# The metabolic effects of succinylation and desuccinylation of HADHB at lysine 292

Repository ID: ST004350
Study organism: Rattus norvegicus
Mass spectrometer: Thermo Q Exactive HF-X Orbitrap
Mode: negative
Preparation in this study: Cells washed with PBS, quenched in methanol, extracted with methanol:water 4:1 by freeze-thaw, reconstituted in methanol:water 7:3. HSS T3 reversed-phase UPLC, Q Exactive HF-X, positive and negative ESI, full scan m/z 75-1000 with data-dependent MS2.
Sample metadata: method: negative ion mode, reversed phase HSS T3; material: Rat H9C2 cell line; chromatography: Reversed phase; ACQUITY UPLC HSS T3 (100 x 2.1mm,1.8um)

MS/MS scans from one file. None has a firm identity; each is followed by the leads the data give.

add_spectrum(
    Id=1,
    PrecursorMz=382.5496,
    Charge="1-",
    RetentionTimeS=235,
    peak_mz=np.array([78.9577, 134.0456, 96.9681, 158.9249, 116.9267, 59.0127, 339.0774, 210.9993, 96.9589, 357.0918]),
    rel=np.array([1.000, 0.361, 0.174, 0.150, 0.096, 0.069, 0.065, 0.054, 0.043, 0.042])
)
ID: Reads as inorganic or metal-containing ion. Estimated probability 0.80.

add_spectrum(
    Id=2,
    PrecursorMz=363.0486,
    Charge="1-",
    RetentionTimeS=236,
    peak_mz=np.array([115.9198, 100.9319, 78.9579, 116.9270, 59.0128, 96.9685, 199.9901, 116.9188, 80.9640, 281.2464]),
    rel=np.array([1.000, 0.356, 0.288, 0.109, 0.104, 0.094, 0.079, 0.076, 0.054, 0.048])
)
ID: Reads as inorganic or metal-containing ion. Estimated probability 0.80.

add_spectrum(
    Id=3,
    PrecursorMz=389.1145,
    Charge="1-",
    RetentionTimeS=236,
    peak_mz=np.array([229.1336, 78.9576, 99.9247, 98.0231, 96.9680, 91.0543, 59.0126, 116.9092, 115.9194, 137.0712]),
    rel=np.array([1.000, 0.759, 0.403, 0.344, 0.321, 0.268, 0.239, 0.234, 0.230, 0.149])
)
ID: Small ions: 137.0712 C7H9N2O-, 91.0543 C7H7-.

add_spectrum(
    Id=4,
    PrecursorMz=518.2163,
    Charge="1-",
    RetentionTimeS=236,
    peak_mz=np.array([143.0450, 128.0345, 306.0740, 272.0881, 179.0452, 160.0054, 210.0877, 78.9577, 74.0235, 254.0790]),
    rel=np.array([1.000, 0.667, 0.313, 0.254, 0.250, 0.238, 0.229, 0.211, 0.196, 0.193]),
    label=["C5H7N2O3-", "C5H6NO3-", "C10H16N3O6S-", "C12H16O7-•", "C8H7N2O3-", "C5H6NO3S-", "C9H12N3O3-", "", "C2H4NO2-", "C7H16N3O5S-"]
)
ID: C22H36N3O9S-; most likely C22H37N3O9S as [M-H]-. No structure assigned. Likely class: Carboxylic acids and derivatives. A better scan would help confirm this. Estimated probability 0.73.

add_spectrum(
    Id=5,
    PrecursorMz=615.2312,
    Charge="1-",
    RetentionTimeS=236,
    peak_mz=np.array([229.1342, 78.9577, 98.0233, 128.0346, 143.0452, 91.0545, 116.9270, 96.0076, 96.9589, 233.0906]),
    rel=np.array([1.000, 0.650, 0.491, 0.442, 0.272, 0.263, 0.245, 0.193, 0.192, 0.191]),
    label=["", "", "C4H4NO2-", "C5H6NO3-", "C5H7N2O3-", "C7H7-", "", "C4H2NO2-", "HO4S-", "C12H13N2O3-"]
)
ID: Tentative composition C30H39N4O6S2-. This ion alone may not settle the call. Estimated probability 0.88.

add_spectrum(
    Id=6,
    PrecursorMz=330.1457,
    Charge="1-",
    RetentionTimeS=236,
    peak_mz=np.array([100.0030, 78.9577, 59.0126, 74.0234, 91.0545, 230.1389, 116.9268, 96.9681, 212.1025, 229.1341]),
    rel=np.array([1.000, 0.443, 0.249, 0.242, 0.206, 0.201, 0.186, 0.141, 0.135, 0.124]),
    label=["C3H2NO3-", "", "C2H3O2-", "C2H4NO2-", "C7H7-", "", "", "", "C9H14N3O3-", ""]
)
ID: Tentative composition C17H20N3O4-. Estimated probability 0.61.

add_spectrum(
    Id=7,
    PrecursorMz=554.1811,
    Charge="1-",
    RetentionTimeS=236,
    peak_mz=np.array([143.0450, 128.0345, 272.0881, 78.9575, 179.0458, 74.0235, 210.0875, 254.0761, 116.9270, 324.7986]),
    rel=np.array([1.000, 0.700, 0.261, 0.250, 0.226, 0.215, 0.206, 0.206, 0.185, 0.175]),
    label=["C5H7N2O3-", "C5H6NO3-", "C12H16O7-•", "", "C8H7N2O3-", "C2H4NO2-", "C9H12N3O3-", "C10H12N3O5-", "", ""]
)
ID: Tentative composition C24H32N3O10S-. Estimated probability 0.51.

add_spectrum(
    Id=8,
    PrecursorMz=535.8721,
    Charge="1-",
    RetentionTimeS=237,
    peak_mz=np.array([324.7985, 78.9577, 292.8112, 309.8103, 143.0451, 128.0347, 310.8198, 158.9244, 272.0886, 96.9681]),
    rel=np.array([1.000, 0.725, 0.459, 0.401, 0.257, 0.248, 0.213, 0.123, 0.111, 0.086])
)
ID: Reads as inorganic or metal-containing ion. Estimated probability 0.80.
